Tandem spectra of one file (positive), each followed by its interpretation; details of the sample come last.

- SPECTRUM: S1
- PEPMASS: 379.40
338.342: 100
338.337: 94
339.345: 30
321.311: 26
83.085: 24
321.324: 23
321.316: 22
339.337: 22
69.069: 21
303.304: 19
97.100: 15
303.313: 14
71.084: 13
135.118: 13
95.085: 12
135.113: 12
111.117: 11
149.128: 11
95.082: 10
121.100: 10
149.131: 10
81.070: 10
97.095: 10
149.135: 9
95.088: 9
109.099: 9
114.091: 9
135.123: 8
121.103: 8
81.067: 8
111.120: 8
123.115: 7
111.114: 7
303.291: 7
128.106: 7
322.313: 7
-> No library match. No formula scored well. Low-mass fragments fit 135.113 C5H15N2O2+, 111.117 C8H15+, 81.070 C6H9+, 69.069 C5H9+. Elutes at 16.9 min.

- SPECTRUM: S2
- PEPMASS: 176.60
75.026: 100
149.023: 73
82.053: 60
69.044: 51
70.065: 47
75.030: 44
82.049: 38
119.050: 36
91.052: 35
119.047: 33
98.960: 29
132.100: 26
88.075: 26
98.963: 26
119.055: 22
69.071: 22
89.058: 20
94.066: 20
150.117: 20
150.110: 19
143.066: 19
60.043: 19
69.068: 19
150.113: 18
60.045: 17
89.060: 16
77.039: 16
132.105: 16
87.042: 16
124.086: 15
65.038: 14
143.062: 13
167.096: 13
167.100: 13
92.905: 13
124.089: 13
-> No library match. No formula scored well. Elutes at 16.9 min.

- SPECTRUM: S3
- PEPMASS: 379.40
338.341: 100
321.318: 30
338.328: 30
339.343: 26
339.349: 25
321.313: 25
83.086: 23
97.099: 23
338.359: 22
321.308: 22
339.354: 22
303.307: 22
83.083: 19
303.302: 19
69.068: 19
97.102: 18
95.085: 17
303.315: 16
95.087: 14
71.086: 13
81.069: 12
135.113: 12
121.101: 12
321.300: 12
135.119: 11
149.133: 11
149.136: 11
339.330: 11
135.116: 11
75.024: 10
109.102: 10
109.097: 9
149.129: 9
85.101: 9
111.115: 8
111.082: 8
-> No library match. No formula scored well. Low-mass fragments fit 149.133 C11H17+, 135.113 C5H15N2O2+, 121.101 C9H13+, 85.101 C6H13+, 83.086 C6H11+, 71.086 C5H11+. Elutes at 17.0 min.

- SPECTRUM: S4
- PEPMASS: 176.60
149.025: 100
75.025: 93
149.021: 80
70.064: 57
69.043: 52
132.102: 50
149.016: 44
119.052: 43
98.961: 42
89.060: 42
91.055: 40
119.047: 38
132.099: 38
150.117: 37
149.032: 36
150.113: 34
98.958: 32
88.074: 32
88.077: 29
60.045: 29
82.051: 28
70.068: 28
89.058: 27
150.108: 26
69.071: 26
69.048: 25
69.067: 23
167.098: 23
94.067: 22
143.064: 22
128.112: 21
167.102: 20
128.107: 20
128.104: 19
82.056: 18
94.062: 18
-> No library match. No formula scored well. Elutes at 16.9 min.

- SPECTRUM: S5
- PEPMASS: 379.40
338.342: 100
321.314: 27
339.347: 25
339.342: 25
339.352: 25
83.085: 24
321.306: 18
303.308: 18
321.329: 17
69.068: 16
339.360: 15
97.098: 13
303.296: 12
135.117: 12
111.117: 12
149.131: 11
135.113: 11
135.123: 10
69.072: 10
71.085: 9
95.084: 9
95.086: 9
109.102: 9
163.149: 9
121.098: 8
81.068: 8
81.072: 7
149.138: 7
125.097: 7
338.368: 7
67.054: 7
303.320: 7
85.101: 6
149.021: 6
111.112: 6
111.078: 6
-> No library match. No formula scored well. Low-mass fragments fit 135.117 C10H15+, 135.113 C5H15N2O2+, 125.097 C8H13O+, 111.117 C8H15+, 85.101 C6H13+, 67.054 C5H7+. Elutes at 17.0 min.

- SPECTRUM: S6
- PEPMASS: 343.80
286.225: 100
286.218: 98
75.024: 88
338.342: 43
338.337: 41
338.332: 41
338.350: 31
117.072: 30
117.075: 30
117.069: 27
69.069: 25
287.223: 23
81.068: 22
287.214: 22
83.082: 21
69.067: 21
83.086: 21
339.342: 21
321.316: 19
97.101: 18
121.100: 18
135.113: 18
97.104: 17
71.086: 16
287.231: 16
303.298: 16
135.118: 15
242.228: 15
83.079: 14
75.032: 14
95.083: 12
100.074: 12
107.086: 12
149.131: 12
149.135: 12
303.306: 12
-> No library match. No formula scored well. Low-mass fragments fit 135.113 C5H15N2O2+, 107.086 C8H11+, 83.086 C6H11+, 71.086 C5H11+. Elutes at 16.9 min.

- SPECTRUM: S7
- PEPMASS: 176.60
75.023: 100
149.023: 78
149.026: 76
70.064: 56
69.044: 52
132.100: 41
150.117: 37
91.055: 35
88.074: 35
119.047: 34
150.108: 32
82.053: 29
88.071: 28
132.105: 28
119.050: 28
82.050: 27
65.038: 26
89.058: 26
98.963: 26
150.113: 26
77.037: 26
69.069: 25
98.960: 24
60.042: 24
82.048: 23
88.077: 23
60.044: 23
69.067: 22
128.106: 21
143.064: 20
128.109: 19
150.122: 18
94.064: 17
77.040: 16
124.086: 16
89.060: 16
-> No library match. No formula scored well. Elutes at 16.9 min.

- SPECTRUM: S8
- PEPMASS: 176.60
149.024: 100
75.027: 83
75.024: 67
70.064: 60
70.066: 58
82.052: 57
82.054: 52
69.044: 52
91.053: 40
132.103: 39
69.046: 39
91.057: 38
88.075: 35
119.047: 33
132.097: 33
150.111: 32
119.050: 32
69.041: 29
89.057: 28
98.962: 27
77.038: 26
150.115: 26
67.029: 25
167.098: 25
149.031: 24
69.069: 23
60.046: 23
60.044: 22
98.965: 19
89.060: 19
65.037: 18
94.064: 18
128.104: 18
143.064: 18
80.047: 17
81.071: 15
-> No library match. No formula scored well. Elutes at 17.0 min.

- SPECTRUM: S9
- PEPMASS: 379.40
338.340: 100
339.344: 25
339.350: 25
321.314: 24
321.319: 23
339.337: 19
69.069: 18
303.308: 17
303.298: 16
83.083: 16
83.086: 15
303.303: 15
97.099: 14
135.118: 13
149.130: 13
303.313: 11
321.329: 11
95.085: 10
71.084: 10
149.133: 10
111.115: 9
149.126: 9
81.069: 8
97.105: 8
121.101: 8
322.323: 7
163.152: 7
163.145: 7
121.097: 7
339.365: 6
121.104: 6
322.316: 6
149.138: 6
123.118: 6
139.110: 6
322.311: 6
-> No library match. No formula scored well. Low-mass fragments fit 149.133 C11H17+, 121.101 C9H13+, 83.086 C6H11+. Elutes at 16.9 min.

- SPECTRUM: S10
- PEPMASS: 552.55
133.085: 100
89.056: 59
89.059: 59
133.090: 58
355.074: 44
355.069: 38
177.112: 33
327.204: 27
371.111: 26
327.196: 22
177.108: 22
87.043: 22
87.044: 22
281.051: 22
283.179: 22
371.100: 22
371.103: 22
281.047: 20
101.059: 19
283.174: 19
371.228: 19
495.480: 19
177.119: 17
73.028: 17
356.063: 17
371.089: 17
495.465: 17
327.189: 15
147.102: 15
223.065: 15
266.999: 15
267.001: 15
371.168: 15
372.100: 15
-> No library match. No formula scored well. Low-mass fragments fit 87.044 C4H7O2+, 73.028 C3H5O2+. Elutes at 16.9 min.

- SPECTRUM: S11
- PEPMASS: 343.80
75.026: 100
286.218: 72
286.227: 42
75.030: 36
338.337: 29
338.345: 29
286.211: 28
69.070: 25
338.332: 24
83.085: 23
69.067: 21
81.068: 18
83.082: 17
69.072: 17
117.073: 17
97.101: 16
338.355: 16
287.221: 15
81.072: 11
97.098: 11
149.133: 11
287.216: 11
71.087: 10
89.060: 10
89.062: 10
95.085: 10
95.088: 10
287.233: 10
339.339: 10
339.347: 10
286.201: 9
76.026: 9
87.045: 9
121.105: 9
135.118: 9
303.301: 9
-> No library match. No formula scored well. Low-mass fragments fit 97.101 C7H13+, 87.045 C4H7O2+, 69.070 C5H9+. Elutes at 17.0 min.

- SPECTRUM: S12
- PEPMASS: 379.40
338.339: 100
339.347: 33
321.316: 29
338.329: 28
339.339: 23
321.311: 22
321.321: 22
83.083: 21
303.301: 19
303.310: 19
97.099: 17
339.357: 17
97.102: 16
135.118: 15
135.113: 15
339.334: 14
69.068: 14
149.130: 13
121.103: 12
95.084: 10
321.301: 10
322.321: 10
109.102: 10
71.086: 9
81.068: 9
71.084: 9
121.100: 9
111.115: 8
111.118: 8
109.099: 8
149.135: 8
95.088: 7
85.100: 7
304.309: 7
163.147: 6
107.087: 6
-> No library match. No formula scored well. Low-mass fragments fit 135.113 C5H15N2O2+. Elutes at 16.9 min.

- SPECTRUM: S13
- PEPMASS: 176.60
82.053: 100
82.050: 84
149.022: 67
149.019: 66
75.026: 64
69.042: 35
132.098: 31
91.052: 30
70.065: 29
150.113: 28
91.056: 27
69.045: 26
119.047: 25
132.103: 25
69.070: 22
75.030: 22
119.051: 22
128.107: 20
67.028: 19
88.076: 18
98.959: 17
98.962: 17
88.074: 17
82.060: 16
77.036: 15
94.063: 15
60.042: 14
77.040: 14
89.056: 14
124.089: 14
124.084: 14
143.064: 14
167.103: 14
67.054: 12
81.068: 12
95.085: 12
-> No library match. No formula scored well. Elutes at 17.0 min.

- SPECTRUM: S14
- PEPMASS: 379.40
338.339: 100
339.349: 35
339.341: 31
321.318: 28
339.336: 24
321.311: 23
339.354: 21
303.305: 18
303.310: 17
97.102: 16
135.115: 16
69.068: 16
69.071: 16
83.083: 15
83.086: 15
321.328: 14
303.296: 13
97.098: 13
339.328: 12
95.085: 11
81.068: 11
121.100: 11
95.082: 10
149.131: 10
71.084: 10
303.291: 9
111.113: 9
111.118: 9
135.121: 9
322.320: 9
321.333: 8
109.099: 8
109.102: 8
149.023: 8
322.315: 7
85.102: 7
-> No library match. No formula scored well. Low-mass fragments fit 83.086 C6H11+. Elutes at 17.0 min.

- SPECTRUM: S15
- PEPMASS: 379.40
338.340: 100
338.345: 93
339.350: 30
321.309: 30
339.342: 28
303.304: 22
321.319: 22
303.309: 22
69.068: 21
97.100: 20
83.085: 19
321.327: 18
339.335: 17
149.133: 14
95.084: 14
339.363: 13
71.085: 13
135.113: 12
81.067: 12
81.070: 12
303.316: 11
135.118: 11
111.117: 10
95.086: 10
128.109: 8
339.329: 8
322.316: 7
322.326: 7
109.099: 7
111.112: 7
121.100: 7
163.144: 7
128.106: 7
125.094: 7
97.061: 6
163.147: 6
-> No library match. No formula scored well. Low-mass fragments fit 111.117 C8H15+, 81.070 C6H9+, 71.085 C5H11+. Elutes at 16.9 min.

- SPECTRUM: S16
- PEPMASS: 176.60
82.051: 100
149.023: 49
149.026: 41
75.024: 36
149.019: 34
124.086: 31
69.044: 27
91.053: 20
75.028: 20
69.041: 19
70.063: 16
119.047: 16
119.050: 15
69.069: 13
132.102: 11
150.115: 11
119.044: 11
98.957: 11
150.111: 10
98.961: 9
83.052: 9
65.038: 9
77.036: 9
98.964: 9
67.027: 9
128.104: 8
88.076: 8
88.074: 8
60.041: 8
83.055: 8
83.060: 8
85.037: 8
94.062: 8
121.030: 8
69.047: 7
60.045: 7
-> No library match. No formula scored well. Elutes at 16.9 min.

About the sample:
Study organism: Water
Sample: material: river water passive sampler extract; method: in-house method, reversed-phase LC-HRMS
